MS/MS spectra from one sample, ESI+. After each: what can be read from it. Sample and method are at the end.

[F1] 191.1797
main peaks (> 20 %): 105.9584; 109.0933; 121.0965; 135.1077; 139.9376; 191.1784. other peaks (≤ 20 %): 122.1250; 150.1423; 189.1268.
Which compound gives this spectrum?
Best ion formula, uncertain: C14H23+. Another ion of the same compound would help confirm this. Some main peaks are unassigned, so the spectrum may be mixed. RT 6.7 min.

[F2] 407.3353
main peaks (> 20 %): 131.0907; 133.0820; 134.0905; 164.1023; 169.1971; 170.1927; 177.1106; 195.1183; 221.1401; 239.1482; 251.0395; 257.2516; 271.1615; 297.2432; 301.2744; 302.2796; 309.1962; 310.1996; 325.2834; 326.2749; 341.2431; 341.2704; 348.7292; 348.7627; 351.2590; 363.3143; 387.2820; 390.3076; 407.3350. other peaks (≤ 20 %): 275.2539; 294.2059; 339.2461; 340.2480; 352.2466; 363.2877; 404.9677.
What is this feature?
Best ion formula, uncertain: C22H47O6+. Some main peaks are unassigned, so the spectrum may be mixed. RT 6.9 min.

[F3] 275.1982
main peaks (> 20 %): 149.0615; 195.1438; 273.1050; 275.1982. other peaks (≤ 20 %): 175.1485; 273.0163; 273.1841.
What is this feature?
Best ion formula, uncertain: C16H28NaO2+. Another ion of the same compound would help confirm this. RT 6.9 min.

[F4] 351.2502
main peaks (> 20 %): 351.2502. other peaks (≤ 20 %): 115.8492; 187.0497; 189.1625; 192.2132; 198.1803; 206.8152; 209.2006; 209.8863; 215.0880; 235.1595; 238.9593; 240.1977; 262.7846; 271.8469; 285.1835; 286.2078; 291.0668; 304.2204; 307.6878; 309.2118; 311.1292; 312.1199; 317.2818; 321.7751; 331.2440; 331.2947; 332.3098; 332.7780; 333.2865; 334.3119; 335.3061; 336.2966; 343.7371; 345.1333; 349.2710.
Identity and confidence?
The ion is C19H36NaO4+. Another ion of the same compound would help confirm this. RT 7.0 min.

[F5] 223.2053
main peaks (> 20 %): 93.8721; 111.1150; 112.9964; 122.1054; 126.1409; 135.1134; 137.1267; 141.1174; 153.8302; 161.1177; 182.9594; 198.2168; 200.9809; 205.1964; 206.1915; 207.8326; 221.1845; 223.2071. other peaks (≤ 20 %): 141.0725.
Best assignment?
[M+H]+ of C15H26O; a weak lead is Guaiol(-), CC1CCC(C(C)(C)O)CC2=C1CCC2C or something close to it. Some main peaks are unassigned, so the spectrum may be mixed. RT 7.0 min.

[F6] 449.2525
main peaks (> 20 %): 369.2964 [C20H42NaO4+]; 370.3035. other peaks (≤ 20 %): 75.0035; 96.9239; 210.2294; 230.1323; 247.2255 [C14H31O3+]; 283.0178; 320.0990; 365.7421; 367.3043; 368.2547; 369.6922; 369.9103; 370.3468; 371.3095; 372.3373; 372.8829; 379.1969; 389.8945; 392.1496; 449.2551 [precursor].
Identity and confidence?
[M+Na]+ of C20H42O7S; a weak lead is 2-[2-(2-tetradecoxyethoxy)ethoxy]ethyl hydrogen sulfate, CCCCCCCCCCCCCCOCCOCCOCCOS(=O)(=O)O or something close to it. Likely class: Organic sulfuric acids and derivatives. Confidence 0.68. RT 7.1 min.
Candidates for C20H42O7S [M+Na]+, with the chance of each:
- 2-[2-(2-tetradecoxyethoxy)ethoxy]ethyl hydrogen sulfate, CCCCCCCCCCCCCCOCCOCCOCCOS(=O)(=O)O, p=0.68
- none of these, p=0.32

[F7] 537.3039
main peaks (> 20 %): 457.3506 [C24H50NaO6+]. other peaks (≤ 20 %): 190.0777; 226.9489; 232.0959; 232.1293; 240.3024; 241.0620; 283.2589; 293.3084; 317.8915; 366.9077; 377.2113 [C16H34NaO8+]; 378.3331; 402.4239; 421.2526; 432.6769; 449.2348; 458.1499; 458.3517; 459.3542; 460.8077; 461.0171; 466.1938; 467.1886; 467.3419; 495.7891; 504.3566; 517.9727; 524.2653; 534.2673; 534.4170; 534.4603; 534.8174; 535.2996; 535.3146.
Annotation?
Best ion formula, uncertain: C24H50NaO9S+. Another ion of the same compound would help confirm this. Confidence 0.57. RT 7.3 min.

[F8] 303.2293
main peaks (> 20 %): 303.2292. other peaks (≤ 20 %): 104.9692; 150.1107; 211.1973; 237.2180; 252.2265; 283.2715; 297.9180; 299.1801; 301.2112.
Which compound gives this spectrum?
Best ion formula, uncertain: C18H32NaO2+. Another ion of the same compound would help confirm this. RT 7.5 min.

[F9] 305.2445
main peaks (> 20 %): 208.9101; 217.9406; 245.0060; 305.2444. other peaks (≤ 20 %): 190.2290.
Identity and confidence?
Best ion formula, uncertain: C18H34NaO2+. Another ion of the same compound would help confirm this. RT 8.6 min.

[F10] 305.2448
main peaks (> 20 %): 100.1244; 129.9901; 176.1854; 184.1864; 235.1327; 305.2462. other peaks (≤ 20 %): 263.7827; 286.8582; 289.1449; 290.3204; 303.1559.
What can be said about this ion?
Best ion formula, uncertain: C18H34NaO2+. Another ion of the same compound would help confirm this. RT 8.6 min.

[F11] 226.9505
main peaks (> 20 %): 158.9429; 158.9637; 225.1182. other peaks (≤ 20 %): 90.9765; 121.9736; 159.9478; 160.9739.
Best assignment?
Likely inorganic or metal-containing ion. Confidence 0.65. RT 9.0 min.

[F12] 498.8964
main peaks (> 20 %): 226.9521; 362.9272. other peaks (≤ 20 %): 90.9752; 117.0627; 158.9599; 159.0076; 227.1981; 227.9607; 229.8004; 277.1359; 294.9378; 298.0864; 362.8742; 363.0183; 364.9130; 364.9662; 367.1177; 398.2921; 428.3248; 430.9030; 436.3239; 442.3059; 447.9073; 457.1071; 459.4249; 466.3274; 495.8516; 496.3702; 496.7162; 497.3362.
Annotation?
Likely inorganic or metal-containing ion. This scan alone may not settle the call. Confidence 0.62. RT 9.1 min.

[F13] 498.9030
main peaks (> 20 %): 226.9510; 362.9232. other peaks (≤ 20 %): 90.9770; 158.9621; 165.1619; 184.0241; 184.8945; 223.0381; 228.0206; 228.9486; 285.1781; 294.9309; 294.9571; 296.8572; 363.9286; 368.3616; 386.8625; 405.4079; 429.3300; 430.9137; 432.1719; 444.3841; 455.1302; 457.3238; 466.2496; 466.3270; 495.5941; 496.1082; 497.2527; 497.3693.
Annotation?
Likely inorganic or metal-containing ion. This scan alone may not settle the call. Confidence 0.67. RT 9.1 min.

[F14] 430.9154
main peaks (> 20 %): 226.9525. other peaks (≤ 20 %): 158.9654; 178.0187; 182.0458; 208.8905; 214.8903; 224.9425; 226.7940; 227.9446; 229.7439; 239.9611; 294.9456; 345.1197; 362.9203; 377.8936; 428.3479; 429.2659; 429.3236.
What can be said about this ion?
Likely inorganic or metal-containing ion. Confidence 0.65. RT 9.4 min.

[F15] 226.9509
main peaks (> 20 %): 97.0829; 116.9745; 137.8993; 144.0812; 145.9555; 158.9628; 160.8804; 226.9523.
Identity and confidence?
Likely inorganic or metal-containing ion. Confidence 0.65. RT 9.6 min.

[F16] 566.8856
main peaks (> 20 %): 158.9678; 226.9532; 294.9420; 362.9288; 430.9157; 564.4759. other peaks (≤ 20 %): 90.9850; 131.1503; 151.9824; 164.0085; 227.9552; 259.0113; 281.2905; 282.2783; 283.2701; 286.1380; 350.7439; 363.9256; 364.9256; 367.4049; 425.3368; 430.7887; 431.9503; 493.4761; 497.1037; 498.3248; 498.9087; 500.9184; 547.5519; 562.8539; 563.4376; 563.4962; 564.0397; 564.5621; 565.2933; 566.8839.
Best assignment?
Likely inorganic or metal-containing ion. This scan alone may not settle the call. Confidence 0.62. RT 9.7 min.

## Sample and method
Sample origin: Homo sapiens
MS platform: maXis
Preparation in this study: Skin swabs extracted in 50% ethanol, analysed by LC-MS/MS on a Bruker maXis qTOF.
Material: facial skin swab
Time: day 5
Project: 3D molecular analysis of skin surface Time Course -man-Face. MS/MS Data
